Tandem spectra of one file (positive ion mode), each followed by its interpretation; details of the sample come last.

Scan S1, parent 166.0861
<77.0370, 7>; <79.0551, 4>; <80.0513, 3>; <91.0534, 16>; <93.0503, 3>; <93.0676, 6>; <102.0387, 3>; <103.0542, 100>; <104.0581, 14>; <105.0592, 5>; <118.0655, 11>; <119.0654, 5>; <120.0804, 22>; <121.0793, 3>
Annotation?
[M+H]+ of C9H11NO2; a weak lead is Phenylalanine, NC(Cc1ccccc1)C(=O)O or something close to it. This scan alone may not settle the call. Elutes at 1.0 min.
Candidates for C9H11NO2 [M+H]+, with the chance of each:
29% Phenylalanine, NC(Cc1ccccc1)C(=O)O
71% other
Peaks:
91.0534 = C7H7+ (C2H5NO2 lost)
103.0542 = C8H7+ (CH5NO2 lost)
118.0655 = C8H8N+ (CH4O2 lost)
120.0804 = C8H10N+ (CH2O2 lost)

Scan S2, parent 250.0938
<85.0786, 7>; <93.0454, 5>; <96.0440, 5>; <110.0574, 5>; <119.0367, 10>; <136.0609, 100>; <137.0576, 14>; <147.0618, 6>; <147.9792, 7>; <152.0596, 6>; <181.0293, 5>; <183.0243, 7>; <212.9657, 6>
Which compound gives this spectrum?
C10H12N5O3+; most likely C10H11N5O3 as [M+H]+. No structure assigned. This scan alone may not settle the call. Elutes at 1.1 min.
Candidates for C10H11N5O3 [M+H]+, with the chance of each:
8% Nc1ncnc2c1ncn2C1OC(CO)C=C1O
5% Nc1ncnc2c1ncn2C1C=C(O)C(CO)O1 (in silico)
3% Nc1ncnc2c1ncn2C1OC(CO)C2OC21
84% other
Peaks:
93.0454 = C5H5N2+ (C5H7N3O3 lost)
96.0440 = C5H6NO+ (C5H6N4O2 lost)
119.0367 = C7H5NO+•
136.0609 = C5H6N5+ (C5H6O3 lost)
137.0576 = C6H7N3O+•

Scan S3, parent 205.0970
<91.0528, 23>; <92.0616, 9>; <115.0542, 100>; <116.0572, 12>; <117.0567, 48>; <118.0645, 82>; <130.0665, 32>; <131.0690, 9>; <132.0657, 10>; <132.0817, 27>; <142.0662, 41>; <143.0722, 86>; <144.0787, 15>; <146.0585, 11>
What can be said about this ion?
Ion formula C11H13N2O2+; adduct and structure open. Likely class: Indoles and derivatives. This scan alone may not settle the call. Elutes at 2.2 min.
Peaks:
115.0542 = C9H7+ (C2H6N2O2 lost)
117.0567 = C8H7N+•
118.0645 = C8H8N+ (C3H5NO2 lost)
143.0722 = C10H9N+•

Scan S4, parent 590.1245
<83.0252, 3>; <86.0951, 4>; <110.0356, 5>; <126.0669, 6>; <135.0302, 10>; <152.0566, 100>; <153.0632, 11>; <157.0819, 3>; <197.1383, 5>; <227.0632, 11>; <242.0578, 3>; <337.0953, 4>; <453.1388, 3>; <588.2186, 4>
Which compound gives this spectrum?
[M+H]+ of C19H24N7O13P; a weak lead is Nc1nc2c(ncn2C2OC(COP(=O)(O)OCC3OC(n4ccc(=O)[nH]c4=O)C(O)C3O)C(O)C2O)c(=O)[nH]1 or something close to it. Likely class: Purine nucleotides. Elutes at 2.3 min.
Candidates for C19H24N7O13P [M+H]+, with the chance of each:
10% Nc1nc2c(ncn2C2OC(CO)C(OP(=O)(O)OCC3OC(n4ccc(=O)[nH]c4=O)C(O)C3O)C2O)c(=O)[nH]1
6% N=c1nc(O)c2ncn(C3OC(COP(=O)(O)OC4C(O)C(CO)OC4n4ccc(O)nc4=O)C(O)C3O)c2[nH]1
5% Nc1nc2c(ncn2C2OC(COP(=O)(O)OC3C(CO)OC(n4ccc(=O)[nH]c4=O)C3O)C(O)C2O)c(=O)[nH]1
4% Nc1nc2c(ncn2C2OC(COP(=O)(O)OCC3OC(n4ccc(=O)[nH]c4=O)C(O)C3O)C(O)C2O)c(=O)[nH]1
75% other
Peaks:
135.0302 = C5H3N4O+
152.0566 = C5H6N5O+

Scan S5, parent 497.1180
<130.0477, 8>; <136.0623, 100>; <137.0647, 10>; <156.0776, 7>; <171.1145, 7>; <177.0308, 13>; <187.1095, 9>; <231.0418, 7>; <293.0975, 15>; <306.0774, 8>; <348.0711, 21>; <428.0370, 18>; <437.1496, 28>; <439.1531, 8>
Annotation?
C18H22N6O9P+; most likely C18H21N6O9P as [M+H]+. No structure assigned. Likely class: Purine nucleotides. Elutes at 2.5 min.
Candidates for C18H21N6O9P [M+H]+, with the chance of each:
45% 2-Amino-3-hydroxy-4-methylbenzoyl-AMP, Cc1ccc(C(=O)OP(=O)(O)OCC2OC(n3cnc4c(N)ncnc43)C(O)C2O)c(N)c1O
6% Cc1ncc(COP(=O)(O)OC2C(CO)OC(n3cnc4c(N)ncnc43)C2O)c(C=O)c1O
49% other
Peaks:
156.0776 = C4H15NO3P+
177.0308 = C6H10O4P+

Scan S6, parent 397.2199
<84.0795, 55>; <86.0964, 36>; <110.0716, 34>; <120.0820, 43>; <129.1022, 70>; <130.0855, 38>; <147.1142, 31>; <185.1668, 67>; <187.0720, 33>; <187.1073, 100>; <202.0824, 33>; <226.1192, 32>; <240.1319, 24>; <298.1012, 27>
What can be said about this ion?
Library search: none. No formula scored well. By mass alone: 129.1022 C6H13N2O+, 86.0964 C5H12N+. Commonly read as 86.0964 (leucine or isoleucine immonium), though other structures fit. Elutes at 2.6 min.

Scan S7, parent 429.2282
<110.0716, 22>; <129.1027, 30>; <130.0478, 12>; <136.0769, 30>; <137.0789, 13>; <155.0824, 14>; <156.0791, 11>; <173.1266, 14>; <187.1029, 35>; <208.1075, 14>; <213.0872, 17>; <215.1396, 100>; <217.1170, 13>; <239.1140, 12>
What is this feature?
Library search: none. No formula scored well. By mass alone: 129.1027 C6H13N2O+. Elutes at 2.7 min.

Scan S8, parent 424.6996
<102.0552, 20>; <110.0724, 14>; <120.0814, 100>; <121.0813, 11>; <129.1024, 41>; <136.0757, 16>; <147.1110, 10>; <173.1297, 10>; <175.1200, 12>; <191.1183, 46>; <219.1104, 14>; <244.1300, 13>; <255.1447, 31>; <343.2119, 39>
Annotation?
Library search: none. No formula scored well. By mass alone: 136.0757 C8H10NO+, 129.1024 C6H13N2O+, 102.0552 C4H8NO2+. Commonly read as 136.0757 (tyrosine immonium), though other structures fit. Elutes at 2.7 min.

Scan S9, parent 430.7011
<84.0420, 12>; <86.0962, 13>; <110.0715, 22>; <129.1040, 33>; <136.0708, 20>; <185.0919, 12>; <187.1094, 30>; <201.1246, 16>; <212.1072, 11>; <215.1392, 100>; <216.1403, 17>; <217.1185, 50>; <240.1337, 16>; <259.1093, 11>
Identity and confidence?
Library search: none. No formula scored well. By mass alone: 86.0962 C5H12N+. Elutes at 2.7 min.

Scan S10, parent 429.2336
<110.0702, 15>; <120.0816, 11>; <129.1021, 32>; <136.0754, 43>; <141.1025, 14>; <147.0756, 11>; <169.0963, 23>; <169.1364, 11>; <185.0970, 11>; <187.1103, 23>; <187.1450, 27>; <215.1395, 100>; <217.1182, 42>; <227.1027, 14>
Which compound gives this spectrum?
Best ion formula, uncertain: C19H33N4O7+. This scan alone may not settle the call. Elutes at 2.7 min.
Peaks:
110.0702 = C5H8N3+
129.1021 = C6H13N2O+
136.0754 = C8H10NO+
141.1025 = C7H13N2O+
147.0756 = C5H11N2O3+
169.0963 = C8H13N2O2+
187.1103 = C11H13N3+•
215.1395 = C10H19N2O3+
217.1182 = C9H17N2O4+
227.1027 = C10H15N2O4+

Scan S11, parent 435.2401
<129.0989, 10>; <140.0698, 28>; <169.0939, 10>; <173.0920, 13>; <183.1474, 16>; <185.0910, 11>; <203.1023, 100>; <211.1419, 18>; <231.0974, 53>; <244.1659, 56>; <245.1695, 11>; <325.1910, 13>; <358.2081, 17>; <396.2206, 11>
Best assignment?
Likely magnesium adduct ion: MgC15H38N3O8Na+. Elutes at 2.7 min.

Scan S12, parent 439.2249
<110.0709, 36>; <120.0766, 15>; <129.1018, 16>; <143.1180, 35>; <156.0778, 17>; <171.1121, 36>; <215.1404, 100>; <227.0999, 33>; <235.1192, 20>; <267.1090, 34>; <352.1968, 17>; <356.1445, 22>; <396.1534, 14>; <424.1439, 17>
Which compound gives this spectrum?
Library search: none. No formula scored well. By mass alone: 143.1180 C7H15N2O+, 110.0709 C5H8N3+. Commonly read as 110.0709 (histidine immonium), though other structures fit. Elutes at 2.8 min.

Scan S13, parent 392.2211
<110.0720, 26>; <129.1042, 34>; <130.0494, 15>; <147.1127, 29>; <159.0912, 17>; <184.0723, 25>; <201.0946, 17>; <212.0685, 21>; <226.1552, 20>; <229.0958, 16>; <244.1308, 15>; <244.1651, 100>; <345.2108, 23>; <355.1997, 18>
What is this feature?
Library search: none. No formula scored well. By mass alone: 159.0912 C10H11N2+, 147.1127 C6H15N2O2+, 130.0494 C5H8NO3+. Commonly read as 159.0912 (tryptophan immonium), though other structures fit. Elutes at 2.8 min.

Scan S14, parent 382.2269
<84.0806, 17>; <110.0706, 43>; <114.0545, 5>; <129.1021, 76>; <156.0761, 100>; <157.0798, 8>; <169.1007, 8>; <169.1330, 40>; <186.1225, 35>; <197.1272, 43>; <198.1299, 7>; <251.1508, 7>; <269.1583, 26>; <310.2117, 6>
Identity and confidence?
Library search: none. No formula scored well. By mass alone: 169.1007 C13H13+, 156.0761 C6H10N3O2+, 129.1021 C6H13N2O+, 114.0545 C5H8NO2+, 110.0706 C5H8N3+, 84.0806 C5H10N+. Commonly read as 110.0706 (histidine immonium), 84.0806 (lysine or pipecolate immonium), though other structures fit. Elutes at 2.8 min.

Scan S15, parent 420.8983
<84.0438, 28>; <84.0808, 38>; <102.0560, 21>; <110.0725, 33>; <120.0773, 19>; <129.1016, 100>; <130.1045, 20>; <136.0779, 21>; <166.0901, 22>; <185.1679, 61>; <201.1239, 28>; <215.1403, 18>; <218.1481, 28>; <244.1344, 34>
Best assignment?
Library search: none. No formula scored well. By mass alone: 84.0808 C5H10N+, 84.0438 C4H6NO+. Commonly read as 84.0808 (lysine or pipecolate immonium), 84.0438 (glutamate or glutamine fragment), though other structures fit. Elutes at 2.8 min.

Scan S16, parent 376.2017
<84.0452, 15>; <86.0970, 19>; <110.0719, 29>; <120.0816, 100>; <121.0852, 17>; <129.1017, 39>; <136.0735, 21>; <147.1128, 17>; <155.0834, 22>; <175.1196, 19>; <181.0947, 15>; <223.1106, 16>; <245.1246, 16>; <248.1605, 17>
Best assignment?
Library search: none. No formula scored well. By mass alone: 147.1128 C6H15N2O2+, 86.0970 C5H12N+. Commonly read as 86.0970 (leucine or isoleucine immonium), though other structures fit. Elutes at 2.8 min.

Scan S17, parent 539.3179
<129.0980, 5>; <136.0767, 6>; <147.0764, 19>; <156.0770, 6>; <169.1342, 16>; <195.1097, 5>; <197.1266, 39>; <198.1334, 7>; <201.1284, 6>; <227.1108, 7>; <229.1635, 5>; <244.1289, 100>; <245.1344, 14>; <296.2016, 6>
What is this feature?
Best ion formula, uncertain: C25H43N6O7+. Elutes at 2.8 min.
Candidates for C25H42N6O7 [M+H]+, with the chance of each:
12% CC(C)C(NC(=O)C1CCCN1)C(=O)NC(C(=O)N1CCCC1C(=O)NC(CCC(N)=O)C(=O)O)C(C)C (in silico)
88% other
Peaks:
147.0764 = C5H11N2O3+
156.0770 = C6H10N3O2+
197.1266 = C8H15N5O+•
244.1289 = C10H18N3O4+
296.2016 = C20H26NO+

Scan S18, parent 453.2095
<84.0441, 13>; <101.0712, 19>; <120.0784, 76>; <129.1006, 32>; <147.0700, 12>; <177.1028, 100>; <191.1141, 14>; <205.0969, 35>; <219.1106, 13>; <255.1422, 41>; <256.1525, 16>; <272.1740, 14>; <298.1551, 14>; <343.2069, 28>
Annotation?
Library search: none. No formula scored well. By mass alone: 101.0712 C4H9N2O+, 84.0441 C4H6NO+. Elutes at 2.8 min.

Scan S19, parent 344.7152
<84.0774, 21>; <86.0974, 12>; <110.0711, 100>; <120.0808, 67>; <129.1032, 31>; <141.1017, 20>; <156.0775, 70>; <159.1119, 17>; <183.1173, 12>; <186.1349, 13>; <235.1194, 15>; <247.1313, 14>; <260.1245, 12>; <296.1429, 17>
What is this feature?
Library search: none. No formula scored well. By mass alone: 120.0808 C8H10N+. Commonly read as 120.0808 (phenylalanine immonium), though other structures fit. Elutes at 2.9 min.

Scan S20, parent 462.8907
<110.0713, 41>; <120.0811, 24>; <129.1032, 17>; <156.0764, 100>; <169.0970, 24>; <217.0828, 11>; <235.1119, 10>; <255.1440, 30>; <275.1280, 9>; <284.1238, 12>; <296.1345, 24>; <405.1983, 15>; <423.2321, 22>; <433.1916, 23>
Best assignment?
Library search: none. No formula scored well. By mass alone: 169.0970 C8H13N2O2+, 156.0764 C6H10N3O2+, 120.0811 C8H10N+. Commonly read as 120.0811 (phenylalanine immonium), though other structures fit. Elutes at 3.0 min.

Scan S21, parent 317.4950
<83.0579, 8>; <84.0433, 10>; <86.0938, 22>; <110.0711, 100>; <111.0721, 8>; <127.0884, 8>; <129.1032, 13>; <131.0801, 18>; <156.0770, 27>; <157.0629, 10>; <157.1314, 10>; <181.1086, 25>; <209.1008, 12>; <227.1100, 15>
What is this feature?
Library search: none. No formula scored well. By mass alone: 110.0711 C5H8N3+. Commonly read as 110.0711 (histidine immonium), though other structures fit. Elutes at 3.0 min.

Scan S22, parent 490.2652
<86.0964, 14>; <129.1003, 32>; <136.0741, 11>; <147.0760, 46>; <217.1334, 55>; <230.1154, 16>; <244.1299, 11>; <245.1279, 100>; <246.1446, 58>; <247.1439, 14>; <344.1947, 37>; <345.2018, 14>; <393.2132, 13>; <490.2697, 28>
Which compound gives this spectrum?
Best ion formula, uncertain: C24H36N5O6+. Elutes at 3.0 min.
Peaks:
86.0964 = C5H12N+
136.0741 = C6H8N4+•
147.0760 = C5H11N2O3+
217.1334 = C13H17N2O+
245.1279 = C14H17N2O2+
246.1446 = C10H20N3O4+
247.1439 = C14H19N2O2+
344.1947 = C19H26N3O3+ (C5H10N2O3 lost)
345.2018 = C16H29N2O6+ (C8H7N3 lost)
393.2132 = C19H29N4O5+ (C5H7NO lost)
490.2697 = C24H36N5O6+ (precursor)

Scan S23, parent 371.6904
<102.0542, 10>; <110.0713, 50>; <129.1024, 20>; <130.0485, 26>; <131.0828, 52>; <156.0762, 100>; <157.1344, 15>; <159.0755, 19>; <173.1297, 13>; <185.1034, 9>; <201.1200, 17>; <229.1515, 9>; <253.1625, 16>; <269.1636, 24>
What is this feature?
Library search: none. No formula scored well. By mass alone: 159.0755 C6H11N2O3+, 156.0762 C6H10N3O2+, 129.1024 C6H13N2O+, 102.0542 C4H8NO2+. Elutes at 3.1 min.

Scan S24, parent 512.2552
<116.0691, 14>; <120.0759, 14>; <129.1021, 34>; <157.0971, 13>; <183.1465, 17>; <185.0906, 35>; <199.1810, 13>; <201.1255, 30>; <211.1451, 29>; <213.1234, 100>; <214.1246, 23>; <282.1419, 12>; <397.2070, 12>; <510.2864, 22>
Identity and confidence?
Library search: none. No formula scored well. By mass alone: 157.0971 C7H13N2O2+, 129.1021 C6H13N2O+. Elutes at 3.1 min.

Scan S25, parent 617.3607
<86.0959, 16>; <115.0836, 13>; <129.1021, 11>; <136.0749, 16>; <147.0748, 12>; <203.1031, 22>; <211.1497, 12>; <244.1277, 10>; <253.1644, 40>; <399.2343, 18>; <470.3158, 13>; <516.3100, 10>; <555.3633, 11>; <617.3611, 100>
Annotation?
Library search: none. No formula scored well. By mass alone: 129.1021 C6H13N2O+, 86.0959 C5H12N+. Commonly read as 86.0959 (leucine or isoleucine immonium), though other structures fit. Elutes at 3.1 min.

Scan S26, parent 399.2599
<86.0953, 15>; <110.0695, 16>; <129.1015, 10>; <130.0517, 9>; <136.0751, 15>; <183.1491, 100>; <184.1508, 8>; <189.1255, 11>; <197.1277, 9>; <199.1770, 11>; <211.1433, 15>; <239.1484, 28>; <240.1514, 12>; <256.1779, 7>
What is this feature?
Best ion formula, uncertain: C19H35N4O5+. Elutes at 3.1 min.
Peaks:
86.0953 = C5H12N+
129.1015 = C6H13N2O+
136.0751 = C8H10NO+
183.1491 = C10H19N2O+
189.1255 = C11H15N3+•
197.1277 = C10H17N2O2+
211.1433 = C11H19N2O2+ (C8H16N2O3 lost)

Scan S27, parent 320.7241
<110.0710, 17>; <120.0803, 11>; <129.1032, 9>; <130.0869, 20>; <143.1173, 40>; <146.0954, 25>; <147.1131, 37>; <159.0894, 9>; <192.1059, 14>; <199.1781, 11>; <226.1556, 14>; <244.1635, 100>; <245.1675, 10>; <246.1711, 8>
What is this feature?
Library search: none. No formula scored well. By mass alone: 120.0803 C8H10N+, 110.0710 C5H8N3+. Commonly read as 110.0710 (histidine immonium), though other structures fit. Elutes at 3.2 min.

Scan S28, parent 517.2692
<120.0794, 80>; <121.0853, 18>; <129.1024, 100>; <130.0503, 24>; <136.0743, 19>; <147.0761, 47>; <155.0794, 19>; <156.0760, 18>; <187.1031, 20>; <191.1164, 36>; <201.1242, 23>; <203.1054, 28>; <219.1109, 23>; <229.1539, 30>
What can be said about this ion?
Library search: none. No formula scored well. By mass alone: 156.0760 C6H10N3O2+, 147.0761 C5H11N2O3+, 130.0503 C5H8NO3+, 129.1024 C6H13N2O+. Elutes at 3.2 min.

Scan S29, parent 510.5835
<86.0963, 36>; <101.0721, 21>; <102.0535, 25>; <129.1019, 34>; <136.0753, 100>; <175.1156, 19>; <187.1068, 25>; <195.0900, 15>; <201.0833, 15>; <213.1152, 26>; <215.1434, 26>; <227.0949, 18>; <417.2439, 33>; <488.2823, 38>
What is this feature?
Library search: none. No formula scored well. By mass alone: 129.1019 C6H13N2O+, 86.0963 C5H12N+. Commonly read as 86.0963 (leucine or isoleucine immonium), though other structures fit. Elutes at 3.2 min.

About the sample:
Source: Mus musculus
MS platform: maXis
Sample: treatment: gavage of phenylalanocholic, leucocholic and tyrosocholic acid mix; background: antibiotic treated (ampicillin, vancomycin, neomycin, metronidazole); material: stomach; extract: methanol-water (7:3); method: C18 reverse phase, ESI positive, maXis Impact HD; health: healthy
Study: Antibiotic Mice All Tissue
Tags: Antibiotics, Bile Acids, Mice tissue
